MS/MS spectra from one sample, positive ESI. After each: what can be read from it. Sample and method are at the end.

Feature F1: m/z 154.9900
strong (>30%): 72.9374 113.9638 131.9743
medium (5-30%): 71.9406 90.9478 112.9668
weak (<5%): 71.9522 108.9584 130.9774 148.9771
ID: Likely inorganic or metal-containing ion. It comes off at 6.8 min.

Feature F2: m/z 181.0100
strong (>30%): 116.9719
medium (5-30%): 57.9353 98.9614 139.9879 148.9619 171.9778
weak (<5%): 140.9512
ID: Likely inorganic or metal-containing ion. It comes off at 6.8 min.

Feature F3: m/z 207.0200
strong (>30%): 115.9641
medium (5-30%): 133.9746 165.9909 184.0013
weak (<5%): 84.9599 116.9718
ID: Likely inorganic or metal-containing ion. A better scan would help confirm this. It comes off at 6.8 min.

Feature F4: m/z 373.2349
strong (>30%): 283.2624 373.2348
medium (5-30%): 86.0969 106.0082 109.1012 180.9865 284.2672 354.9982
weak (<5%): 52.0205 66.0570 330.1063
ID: Best ion formula, uncertain: C21H34NaO4+. A better scan would help confirm this. It comes off at 6.9 min.

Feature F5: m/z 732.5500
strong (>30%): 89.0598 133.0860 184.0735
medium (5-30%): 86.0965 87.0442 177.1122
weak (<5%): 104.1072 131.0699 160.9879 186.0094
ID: Fragments with one fitting formula: 133.0860 C6H13O3+, 89.0598 C4H9O2+, 87.0442 C4H7O2+, 86.0965 C5H12N+. Often a marker: 133.0860 (polyethylene glycol unit), 89.0598 (polyethylene glycol unit); isomers are possible. Formula: undetermined. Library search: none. It comes off at 6.9 min.

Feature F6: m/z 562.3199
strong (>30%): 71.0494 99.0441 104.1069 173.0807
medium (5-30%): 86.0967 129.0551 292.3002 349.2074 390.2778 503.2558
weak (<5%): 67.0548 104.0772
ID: Ranked ion formulas (unconfirmed): C31H48NO6S+ (92% of fragment height). Top candidate: [M+H]+ of C31H47NO6S. Assuming C31H48NO6S+: peaks explained: 292.3002 C20H38N+, 173.0807 C8H13O4+, 129.0551 C6H9O3+, 104.1069 C5H14NO+, 99.0441 C5H7O2+, 86.0967 C5H12N+, 71.0494 C4H7O+, 67.0548 C5H7+. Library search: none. It comes off at 6.9 min.

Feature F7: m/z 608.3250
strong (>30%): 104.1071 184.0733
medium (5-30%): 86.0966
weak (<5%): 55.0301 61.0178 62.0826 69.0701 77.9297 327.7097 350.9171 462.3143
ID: Fragments with one fitting formula: 104.1071 C5H14NO+, 86.0966 C5H12N+. Often a marker: 104.1071 (choline); isomers are possible. Formula: undetermined. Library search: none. It comes off at 6.9 min.

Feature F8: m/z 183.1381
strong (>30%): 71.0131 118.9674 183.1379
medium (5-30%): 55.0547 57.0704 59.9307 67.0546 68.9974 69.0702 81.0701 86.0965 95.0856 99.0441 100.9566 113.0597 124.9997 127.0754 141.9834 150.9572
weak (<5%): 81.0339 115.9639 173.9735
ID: Fragments with one fitting formula: 127.0754 C7H11O2+, 113.0597 C6H9O2+, 99.0441 C5H7O2+, 95.0856 C7H11+, 81.0701 C6H9+, 71.0131 C3H3O2+, 69.0702 C5H9+, 67.0546 C5H7+, 57.0704 C4H9+, 55.0547 C4H7+. Formula: undetermined. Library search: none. It comes off at 6.9 min.

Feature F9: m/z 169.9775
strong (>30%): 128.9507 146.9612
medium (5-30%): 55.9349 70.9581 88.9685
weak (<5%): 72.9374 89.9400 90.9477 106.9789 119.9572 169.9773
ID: Likely inorganic or metal-containing ion. It comes off at 6.9 min.

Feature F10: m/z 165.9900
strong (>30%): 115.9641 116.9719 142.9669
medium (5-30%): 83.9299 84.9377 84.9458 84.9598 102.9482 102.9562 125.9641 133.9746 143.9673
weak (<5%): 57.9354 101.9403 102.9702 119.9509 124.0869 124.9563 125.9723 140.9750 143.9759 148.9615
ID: Likely inorganic or metal-containing ion. It comes off at 6.9 min.

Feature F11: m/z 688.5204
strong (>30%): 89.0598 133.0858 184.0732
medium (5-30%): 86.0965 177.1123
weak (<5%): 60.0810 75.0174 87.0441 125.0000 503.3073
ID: Fragments with one fitting formula: 133.0858 C6H13O3+, 89.0598 C4H9O2+, 86.0965 C5H12N+. Often a marker: 133.0858 (polyethylene glycol unit), 89.0598 (polyethylene glycol unit); isomers are possible. Formula: undetermined. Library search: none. It comes off at 6.9 min.

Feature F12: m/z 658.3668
strong (>30%): 86.0966 [C5H12N+] 146.9817 [C2H5NaO4P+] 475.3029 599.2947 [C28H49NaO10P+]
medium (5-30%): 71.0855 [C5H11+] 109.1007 [C8H13+] 113.0595 [C6H9O2+] 184.0724 410.9941 492.6975
ID: Best ion formula, uncertain: C31H58NNaO10P+. It comes off at 6.9 min.

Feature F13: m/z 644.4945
strong (>30%): 89.0598 [C4H9O2+] 133.0858 [C6H13O3+]
medium (5-30%): 87.0440 [C4H7O2+] 177.1125 [C8H17O4+] 459.2791 [C20H43O11+]
weak (<5%): 146.9818 169.2078 184.0735
ID: C32H70NO11+; most likely C32H66O11 as [M+NH4]+. No structure assigned. Class: Organooxygen compounds. It comes off at 6.9 min.
Ranked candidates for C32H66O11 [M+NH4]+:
CCCCCCCCCCCCOCCOCCOCCOCCOCCOCCOCCOCCOCCOCCO, p=0.37
CC(C)CC(C)CC(CC(C)C)OCCOCCOCCOCCOCCOCCOCCOCCOCCOCCO, p=0.06
CCCCCCCCCCC(C)OCCOCCOCCOCCOCCOCCOCCOCCOCCOCCO (in silico), p=0.04
not listed, p=0.53

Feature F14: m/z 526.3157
strong (>30%): 88.0394 [C3H6NO2+] 104.1070 [C5H14NO+] 106.0499 [C3H8NO3+] 155.0105 [C3H8O5P+] 184.0734 [C5H15NO4P+] 341.3052 [C21H41O3+]
medium (5-30%): 57.0704 [C4H9+] 60.0448 [C2H6NO+] 60.0812 [C3H10N+] 71.0858 [C5H11+] 81.0701 [C6H9+] 85.1012 [C6H13+] 86.0965 [C5H12N+] 95.0856 [C7H11+] 98.9841 [H4O4P+] 105.1103 109.1013 [C8H13+] 185.0767 186.0778 342.3073 354.3013 [C21H40NO3+] 421.2706 [C21H42O6P+]
ID: Tentatively the lipid LPS 18:0 (C24H48NO9P, [M+H]+). It comes off at 6.9 min.

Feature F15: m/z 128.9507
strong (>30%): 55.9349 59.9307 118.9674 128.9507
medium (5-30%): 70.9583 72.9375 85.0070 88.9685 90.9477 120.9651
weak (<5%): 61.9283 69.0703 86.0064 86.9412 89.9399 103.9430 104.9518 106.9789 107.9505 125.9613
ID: Likely inorganic or metal-containing ion. It comes off at 6.9 min.

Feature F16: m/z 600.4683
strong (>30%): 89.0598 [C4H9O2+] 133.0859 [C6H13O3+]
medium (5-30%): 177.1121 [C8H17O4+] 415.2539 [C18H39O10+]
weak (<5%): 87.0441 [C4H7O2+] 221.1376
ID: [M+NH4]+ of C30H62O10; probably Polidocanol, CCCCCCCCCCCCOCCOCCOCCOCCOCCOCCOCCOCCOCCO or a near isomer. Class: Organooxygen compounds. It comes off at 6.9 min.
Ranked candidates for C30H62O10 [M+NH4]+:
Polidocanol, CCCCCCCCCCCCOCCOCCOCCOCCOCCOCCOCCOCCOCCO, p=0.86
not listed, p=0.14

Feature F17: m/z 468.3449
strong (>30%): 62.0605 [C2H8NO+] 75.0443 [C3H7O2+] 89.0598 133.0857
medium (5-30%): 57.0341 [C3H5O+] 57.0704 [C4H9+] 71.0859 [C5H11+] 85.1013 [C6H13+] 98.9841 [H4O4P+] 142.0265 [C2H9NO4P+] 173.0212 [C3H10O6P+] 177.1120 283.1755 425.3034 [C21H46O6P+]
weak (<5%): 81.0706 [C6H9+] 91.1114 184.0736 262.7082 327.3270 [C21H43O2+] 329.7824 393.7238 450.3252
ID: Tentatively the lipid LPE O-18:0 (C23H50NO6P, [M+H]+). It comes off at 7.0 min.

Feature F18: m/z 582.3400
strong (>30%): 101.0235 [C4H5O3+] 142.0265 [C2H9NO4P+] 341.3044 [C21H41O3+] 441.3206 [C25H45O6+]
medium (5-30%): 57.0341 [C3H5O+] 57.0704 [C4H9+] 71.0861 [C5H11+] 81.0703 [C6H9+] 83.0857 [C6H11+] 85.1017 [C6H13+] 95.0856 [C7H11+] 109.1015 [C8H13+] 155.0106 [C3H8O5P+] 175.0605 [C7H11O5+] 285.9629 442.3269
weak (<5%): 69.0703 [C5H9+] 97.1019 [C7H13+] 111.1174 [C8H15+] 123.1169 [C9H15+] 255.0273 [C7H12O8P+] 492.2118
ID: Tentatively the lipid PE 22:1;O2 (C27H52NO10P, [M+H]+). It comes off at 7.0 min.

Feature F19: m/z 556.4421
strong (>30%): 89.0598 [C4H9O2+] 133.0860 [C6H13O3+]
medium (5-30%): 177.1124 [C8H17O4+] 371.2273 [C16H35O9+]
weak (<5%): 87.0444 134.0898
ID: [M+NH4]+ of C28H58O9; probably Octaethylene glycol monododecyl ether, CCCCCCCCCCCCOCCOCCOCCOCCOCCOCCOCCOCCO or a near isomer. Class: Organooxygen compounds. It comes off at 7.0 min.
Ranked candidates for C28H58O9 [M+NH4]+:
Octaethylene glycol monododecyl ether, CCCCCCCCCCCCOCCOCCOCCOCCOCCOCCOCCOCCO, p=0.71
not listed, p=0.29

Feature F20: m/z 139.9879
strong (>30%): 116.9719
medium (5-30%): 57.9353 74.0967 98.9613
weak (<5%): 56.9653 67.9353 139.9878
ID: Likely inorganic or metal-containing ion. A better scan would help confirm this. It comes off at 7.0 min.

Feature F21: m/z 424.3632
strong (>30%): 89.0598 133.0859 239.1489 [C10H23O6+]
medium (5-30%): 177.1118
weak (<5%): 151.0965 [C6H15O4+] 195.1232 240.1530
ID: [M+NH4]+ of C22H46O6; probably Laureth-5, CCCCCCCCCCCCOCCOCCOCCOCCOCCO or a near isomer. Class: Organooxygen compounds. It comes off at 7.0 min.
Ranked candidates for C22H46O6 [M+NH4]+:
Laureth-5, CCCCCCCCCCCCOCCOCCOCCOCCOCCO, p=0.49
CCCCCCCCCCC(C)OCCOCCOCCOCCOCCO, p=0.17
CCCCCCCCCC(CC)OCCOCCOCCOCCOCCO, p=0.09
CCCCCCCC(CCCC)OCCOCCOCCOCCOCCO, p=0.04
not listed, p=0.21

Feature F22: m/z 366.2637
strong (>30%): 306.2424 [C19H32NO2+] 307.2255 324.2543 [C19H34NO3+] 366.2638 [C21H36NO4+ (precursor)]
medium (5-30%): 67.0546 [C5H7+] 81.0700 [C6H9+] 83.0856 [C6H11+] 93.0698 [C7H9+] 95.0857 [C7H11+] 97.1011 [C7H13+] 107.0855 [C8H11+] 111.0801 [C7H11O+] 125.0963 [C8H13O+] 140.1436 [C9H18N+] 154.1225 [C9H16NO+] 163.1118 [C11H15O+] 182.1532 [C11H20NO+] 184.0740 208.1341 [C12H18NO2+] 275.2001 [C18H27O2+] 292.2269 [C18H30NO2+] 334.2368 [C20H32NO3+]
ID: The ion is C21H36NO4+. It comes off at 7.0 min.

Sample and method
Organism or sample type: Mus musculus
Acquired on: Q Exactive
Study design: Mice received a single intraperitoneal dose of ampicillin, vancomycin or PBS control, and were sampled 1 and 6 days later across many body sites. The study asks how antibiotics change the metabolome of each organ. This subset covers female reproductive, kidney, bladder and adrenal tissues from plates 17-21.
Extract: methanol-water (1:1)
Sex: female
Material: adrenal gland
Method: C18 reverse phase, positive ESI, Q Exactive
Title: ABX 3D Mouse Plates 17-21
Accession: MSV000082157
